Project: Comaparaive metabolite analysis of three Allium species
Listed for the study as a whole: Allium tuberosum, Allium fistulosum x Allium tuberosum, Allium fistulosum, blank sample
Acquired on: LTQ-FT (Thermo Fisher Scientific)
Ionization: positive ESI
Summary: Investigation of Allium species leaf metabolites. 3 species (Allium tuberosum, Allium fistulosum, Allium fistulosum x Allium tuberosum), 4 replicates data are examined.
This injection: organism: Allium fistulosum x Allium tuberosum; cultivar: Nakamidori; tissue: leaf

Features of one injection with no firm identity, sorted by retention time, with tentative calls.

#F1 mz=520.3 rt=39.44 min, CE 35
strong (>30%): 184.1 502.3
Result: Ion formula probably C26H51NO7P+. A better scan would help confirm this.

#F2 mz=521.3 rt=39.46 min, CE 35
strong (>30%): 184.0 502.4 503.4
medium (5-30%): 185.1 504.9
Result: Ion formula probably C26H51NO7P+. The selected precursor is its M+1 isotope peak.

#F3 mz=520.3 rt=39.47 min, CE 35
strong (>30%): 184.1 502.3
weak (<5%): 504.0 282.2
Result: Ion formula probably C26H51NO7P+. A better scan would help confirm this.

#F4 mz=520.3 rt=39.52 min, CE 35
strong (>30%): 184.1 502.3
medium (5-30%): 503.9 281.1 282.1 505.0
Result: Ion formula probably C26H51NO7P+. A better scan would help confirm this.

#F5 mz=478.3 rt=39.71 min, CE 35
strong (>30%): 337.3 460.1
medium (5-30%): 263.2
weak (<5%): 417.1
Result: Ion formula probably C23H45NO7P+. A better scan would help confirm this.

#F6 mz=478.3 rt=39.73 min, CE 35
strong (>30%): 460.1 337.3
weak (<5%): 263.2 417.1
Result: Ion formula probably C23H45NO7P+.

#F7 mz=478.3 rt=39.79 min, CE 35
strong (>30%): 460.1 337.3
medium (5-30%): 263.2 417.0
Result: Ion formula probably C23H45NO7P+. A better scan would help confirm this.

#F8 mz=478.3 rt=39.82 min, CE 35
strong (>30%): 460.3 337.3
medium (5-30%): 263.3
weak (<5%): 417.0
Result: Tentatively the lipid LPE 18:2 (C23H44NO7P, [M+H]+). A better scan would help confirm this.

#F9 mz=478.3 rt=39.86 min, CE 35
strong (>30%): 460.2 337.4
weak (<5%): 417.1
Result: Ion formula probably C23H45NO7P+. A better scan would help confirm this.

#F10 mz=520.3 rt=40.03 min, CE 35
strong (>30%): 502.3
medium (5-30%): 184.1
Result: Ion formula probably C26H51NO7P+.

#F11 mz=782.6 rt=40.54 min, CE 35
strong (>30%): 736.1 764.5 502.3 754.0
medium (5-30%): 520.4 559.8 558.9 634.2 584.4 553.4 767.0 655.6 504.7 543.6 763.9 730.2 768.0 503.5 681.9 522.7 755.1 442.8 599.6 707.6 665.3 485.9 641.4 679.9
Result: Ion formula probably C44H81NO8P+.

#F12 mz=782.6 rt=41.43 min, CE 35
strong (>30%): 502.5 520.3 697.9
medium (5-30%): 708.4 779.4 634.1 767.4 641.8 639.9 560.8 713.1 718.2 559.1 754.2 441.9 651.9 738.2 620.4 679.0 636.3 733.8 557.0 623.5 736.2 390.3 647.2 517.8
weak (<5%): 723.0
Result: Ion formula probably C44H81NO8P+.

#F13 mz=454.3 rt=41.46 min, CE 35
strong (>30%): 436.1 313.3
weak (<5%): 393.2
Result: Ion formula probably C21H45NO7P+. A better scan would help confirm this.

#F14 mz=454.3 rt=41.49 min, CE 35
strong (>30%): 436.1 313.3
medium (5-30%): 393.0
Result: Ion formula probably C21H45NO7P+. A better scan would help confirm this.

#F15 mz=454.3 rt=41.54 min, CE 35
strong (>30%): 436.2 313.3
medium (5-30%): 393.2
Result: Ion formula probably C21H45NO7P+.

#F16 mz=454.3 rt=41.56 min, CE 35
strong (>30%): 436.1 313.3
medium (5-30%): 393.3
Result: Ion formula probably C21H45NO7P+. A better scan would help confirm this.

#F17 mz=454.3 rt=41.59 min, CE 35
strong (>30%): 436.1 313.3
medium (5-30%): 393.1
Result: Ion formula probably C21H45NO7P+. A better scan would help confirm this.

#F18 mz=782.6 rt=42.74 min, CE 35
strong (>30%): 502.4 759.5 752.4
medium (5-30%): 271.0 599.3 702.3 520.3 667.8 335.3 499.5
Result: Tentatively the lipid PC 36:4 (C44H80NO8P, [M+H]+).

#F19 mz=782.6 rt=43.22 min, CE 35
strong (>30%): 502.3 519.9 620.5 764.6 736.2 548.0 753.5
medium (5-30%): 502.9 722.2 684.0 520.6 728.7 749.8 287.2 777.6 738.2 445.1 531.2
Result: Tentatively the lipid PC 36:4 (C44H80NO8P, [M+H]+).
